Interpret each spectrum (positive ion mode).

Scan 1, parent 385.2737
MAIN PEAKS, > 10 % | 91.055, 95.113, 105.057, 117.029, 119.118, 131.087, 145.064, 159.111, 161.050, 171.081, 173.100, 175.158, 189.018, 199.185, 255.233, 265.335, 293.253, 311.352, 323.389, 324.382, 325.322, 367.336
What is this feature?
Best ion formula, uncertain: C25H37O3+. Some main peaks are unassigned, so the spectrum may be mixed. Elutes at 2351 s.

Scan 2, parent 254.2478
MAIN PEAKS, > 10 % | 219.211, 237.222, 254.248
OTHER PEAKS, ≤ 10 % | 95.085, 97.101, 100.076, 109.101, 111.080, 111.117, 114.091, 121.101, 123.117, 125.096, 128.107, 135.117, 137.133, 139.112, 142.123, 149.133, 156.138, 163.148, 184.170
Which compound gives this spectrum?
Tentatively the lipid FA 16:1 amide (C16H31NO, [M+H]+). Confidence 0.53. Elutes at 1999 s.
Fragment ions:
95.085 C7H11+
97.101 C7H13+
100.076 C5H10NO+
109.101 C8H13+
111.080 C7H11O+
111.117 C8H15+
114.091 C6H12NO+
121.101 C9H13+
123.117 C9H15+
125.096 C8H13O+
128.107 C7H14NO+
135.117 C10H15+
137.133 C10H17+
139.112 C9H15O+
142.123 C8H16NO+
156.138 C9H18NO+ (loss of C7H14)
184.170 C11H22NO+ (loss of C5H10)
219.211 C16H27+ (loss of H2O + NH3)
237.222 C16H29O+ (loss of NH3)
254.248 C16H32NO+ precursor

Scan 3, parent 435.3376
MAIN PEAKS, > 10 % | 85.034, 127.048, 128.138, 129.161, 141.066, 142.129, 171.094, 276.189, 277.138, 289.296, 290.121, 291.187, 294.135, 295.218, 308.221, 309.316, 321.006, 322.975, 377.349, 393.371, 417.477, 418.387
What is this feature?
By mass alone: 141.066 C6H9N2O2+. Elutes at 2503 s.

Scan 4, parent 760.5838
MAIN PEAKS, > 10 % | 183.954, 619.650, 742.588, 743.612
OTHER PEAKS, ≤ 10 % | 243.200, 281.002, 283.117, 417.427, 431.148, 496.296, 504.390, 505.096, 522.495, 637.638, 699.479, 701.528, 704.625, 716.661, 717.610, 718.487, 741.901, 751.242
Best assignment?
Best ion formula, uncertain: C42H83NO8P+. Elutes at 2492 s.

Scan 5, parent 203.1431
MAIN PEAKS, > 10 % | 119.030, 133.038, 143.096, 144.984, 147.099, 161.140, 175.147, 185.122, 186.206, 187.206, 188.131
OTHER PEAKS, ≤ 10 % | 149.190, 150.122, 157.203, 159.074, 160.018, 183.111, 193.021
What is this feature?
Losses from the precursor: CO to 175.147. Elutes at 2733 s.

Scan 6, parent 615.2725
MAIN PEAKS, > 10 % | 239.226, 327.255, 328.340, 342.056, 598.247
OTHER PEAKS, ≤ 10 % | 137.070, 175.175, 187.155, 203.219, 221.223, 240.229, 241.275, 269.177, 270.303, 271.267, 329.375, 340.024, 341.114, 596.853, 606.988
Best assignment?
Losses from the precursor: NH3 to 598.247. Formula candidates: C23H43N4O15+, score 0.68. If right, neutral C23H39N3O15, [M+NH4]+. Assuming C23H43N4O15+: main product ions: 598.247 C23H40N3O15+, 327.255 C20H31N4+. Elutes at 2864 s.

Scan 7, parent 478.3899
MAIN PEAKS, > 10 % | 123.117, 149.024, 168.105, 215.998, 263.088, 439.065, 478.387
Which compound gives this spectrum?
Best ion formula, uncertain: C29H52NO4+. Elutes at 2545 s.

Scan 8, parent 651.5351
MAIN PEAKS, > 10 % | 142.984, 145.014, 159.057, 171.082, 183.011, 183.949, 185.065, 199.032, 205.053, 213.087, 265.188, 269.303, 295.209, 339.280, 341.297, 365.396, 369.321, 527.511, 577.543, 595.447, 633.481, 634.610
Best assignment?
The ion is C43H71O4+. A better scan would help confirm this. Some main peaks are unassigned, so the spectrum may be mixed. Elutes at 2774 s.

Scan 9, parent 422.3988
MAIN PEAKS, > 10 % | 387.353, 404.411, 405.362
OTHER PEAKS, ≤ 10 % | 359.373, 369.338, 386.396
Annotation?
Best ion formula, uncertain: C27H52NO2+. A better scan would help confirm this. Some main peaks are unassigned, so the spectrum may be mixed. Elutes at 2247 s.

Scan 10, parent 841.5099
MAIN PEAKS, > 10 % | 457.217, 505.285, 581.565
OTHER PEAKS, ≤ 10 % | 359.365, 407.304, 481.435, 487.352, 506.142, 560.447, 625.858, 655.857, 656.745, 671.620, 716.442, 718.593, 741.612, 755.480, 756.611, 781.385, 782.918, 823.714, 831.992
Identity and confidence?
Best ion formula, uncertain: C48H73O12+. This ion alone may not settle the call. Some main peaks are unassigned, so the spectrum may be mixed. Elutes at 2045 s.

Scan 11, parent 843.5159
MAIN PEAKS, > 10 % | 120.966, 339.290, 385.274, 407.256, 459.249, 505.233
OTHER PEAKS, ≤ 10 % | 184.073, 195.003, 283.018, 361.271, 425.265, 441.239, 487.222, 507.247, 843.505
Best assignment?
Best ion formula, uncertain: C46H77NaO10P+. Elutes at 2387 s.
Fragment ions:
195.003 C3H9NaO6P+
339.290 C21H39O3+
361.271 C21H38NaO3+
385.274 C25H37O3+
459.249 C21H41NaO7P+
505.233 C25H39NaO7P+

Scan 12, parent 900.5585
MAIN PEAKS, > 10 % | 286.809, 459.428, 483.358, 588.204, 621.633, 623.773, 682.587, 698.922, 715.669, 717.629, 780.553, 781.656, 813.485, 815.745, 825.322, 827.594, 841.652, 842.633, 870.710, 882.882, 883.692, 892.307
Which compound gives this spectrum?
Best ion formula, uncertain: C47H83NO13P+. This ion alone may not settle the call. Some main peaks are unassigned, so the spectrum may be mixed. Elutes at 2468 s.

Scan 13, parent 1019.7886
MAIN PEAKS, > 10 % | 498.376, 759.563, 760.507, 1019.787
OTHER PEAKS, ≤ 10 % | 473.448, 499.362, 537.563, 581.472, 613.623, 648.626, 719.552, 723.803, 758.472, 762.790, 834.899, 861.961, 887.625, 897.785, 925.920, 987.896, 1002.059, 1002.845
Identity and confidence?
Best ion formula, uncertain: C59H107N2O11+. This ion alone may not settle the call. Confidence 0.71. Elutes at 2969 s.
Fragment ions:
499.362 C28H51O7+
759.563 C42H79O11+
1019.787 C59H107N2O11+ precursor

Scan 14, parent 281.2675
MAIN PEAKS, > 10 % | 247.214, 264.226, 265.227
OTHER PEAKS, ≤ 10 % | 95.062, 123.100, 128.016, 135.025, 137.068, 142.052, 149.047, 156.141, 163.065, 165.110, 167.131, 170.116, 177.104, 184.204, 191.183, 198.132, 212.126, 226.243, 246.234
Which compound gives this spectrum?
Best ion formula, uncertain: C18H34NO+. The selected precursor is its M+1 isotope peak. Elutes at 1985 s.

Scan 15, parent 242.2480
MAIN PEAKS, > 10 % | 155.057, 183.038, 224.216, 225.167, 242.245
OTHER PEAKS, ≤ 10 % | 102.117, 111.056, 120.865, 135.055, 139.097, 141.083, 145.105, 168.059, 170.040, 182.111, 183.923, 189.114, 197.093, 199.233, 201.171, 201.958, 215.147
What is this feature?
Unassigned. Elutes at 2291 s.

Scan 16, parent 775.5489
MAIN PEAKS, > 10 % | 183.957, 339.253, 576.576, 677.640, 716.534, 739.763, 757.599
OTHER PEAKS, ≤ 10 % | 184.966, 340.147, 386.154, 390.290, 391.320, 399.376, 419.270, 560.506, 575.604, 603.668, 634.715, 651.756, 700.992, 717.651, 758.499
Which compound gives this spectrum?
Best ion formula, uncertain: C42H80O10P+. A better scan would help confirm this. Confidence 0.72. Elutes at 2787 s.
Fragment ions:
339.253 C20H35O4+
391.320 C25H43O3+
419.270 C25H40O3P+

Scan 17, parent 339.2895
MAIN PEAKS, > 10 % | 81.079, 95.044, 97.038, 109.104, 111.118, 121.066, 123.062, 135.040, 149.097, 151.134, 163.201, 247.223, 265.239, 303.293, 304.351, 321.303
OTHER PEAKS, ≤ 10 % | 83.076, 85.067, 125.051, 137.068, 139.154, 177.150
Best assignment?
The ion is C21H39O3+. A better scan would help confirm this. Some main peaks are unassigned, so the spectrum may be mixed. Elutes at 2712 s.

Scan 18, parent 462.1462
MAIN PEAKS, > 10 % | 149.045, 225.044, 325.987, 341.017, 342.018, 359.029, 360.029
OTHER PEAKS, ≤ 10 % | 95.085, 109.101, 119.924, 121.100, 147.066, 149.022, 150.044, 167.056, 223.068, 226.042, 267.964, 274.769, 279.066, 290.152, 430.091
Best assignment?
By mass alone: 147.066 C6H11O4+, 109.101 C8H13+, 95.085 C7H11+. Elutes at 3013 s.

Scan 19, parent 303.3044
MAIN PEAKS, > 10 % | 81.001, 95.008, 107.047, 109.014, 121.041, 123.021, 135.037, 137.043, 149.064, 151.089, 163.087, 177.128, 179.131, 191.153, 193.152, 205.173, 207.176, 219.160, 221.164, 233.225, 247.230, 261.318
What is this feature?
The ion is C22H39+. A better scan would help confirm this. Some main peaks are unassigned, so the spectrum may be mixed. Elutes at 2249 s.

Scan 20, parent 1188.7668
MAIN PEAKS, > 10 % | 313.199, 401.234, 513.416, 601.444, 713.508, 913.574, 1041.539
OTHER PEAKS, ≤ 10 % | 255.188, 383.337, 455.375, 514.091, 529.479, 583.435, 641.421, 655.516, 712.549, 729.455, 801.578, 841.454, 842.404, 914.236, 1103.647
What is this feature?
Best ion formula, uncertain: C63H106N5O16+. A better scan would help confirm this. Confidence 0.73. Elutes at 2083 s.
Fragment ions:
313.199 C15H27N3O4+•
913.574 C46H81N4O14+

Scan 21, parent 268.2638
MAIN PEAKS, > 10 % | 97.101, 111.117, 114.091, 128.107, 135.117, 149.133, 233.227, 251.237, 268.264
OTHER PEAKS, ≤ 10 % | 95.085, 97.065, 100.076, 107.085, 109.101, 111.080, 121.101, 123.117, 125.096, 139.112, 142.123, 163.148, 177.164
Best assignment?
Likely the lipid FA 17:1 amide (C17H33NO, [M+H]+). Confidence 0.81. Elutes at 2271 s.
Fragment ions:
95.085 C7H11+
97.065 C6H9O+
97.101 C7H13+
100.076 C5H10NO+
107.085 C8H11+
109.101 C8H13+
111.080 C7H11O+
111.117 C8H15+
114.091 C6H12NO+
121.101 C9H13+
123.117 C9H15+
125.096 C8H13O+
128.107 C7H14NO+
135.117 C10H15+
139.112 C9H15O+
142.123 C8H16NO+
233.227 C17H29+ (loss of H2O + NH3)
251.237 C17H31O+ (loss of NH3)
268.264 C17H34NO+ precursor

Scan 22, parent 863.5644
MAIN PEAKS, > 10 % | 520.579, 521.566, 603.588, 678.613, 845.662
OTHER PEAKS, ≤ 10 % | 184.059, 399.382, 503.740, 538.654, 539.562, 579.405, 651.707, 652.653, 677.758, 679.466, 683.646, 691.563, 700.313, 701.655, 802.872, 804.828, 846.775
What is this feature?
Best ion formula, uncertain: C45H84O13P+. This ion alone may not settle the call. Elutes at 3021 s.

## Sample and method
Organism or sample type: Homo sapiens
Acquired on: LTQ Orbitrap Velos
Treatment: mock infection
Method: lipidomics, positive mode
Material: Calu-3 2B4 cells
Time: 18 hours
Data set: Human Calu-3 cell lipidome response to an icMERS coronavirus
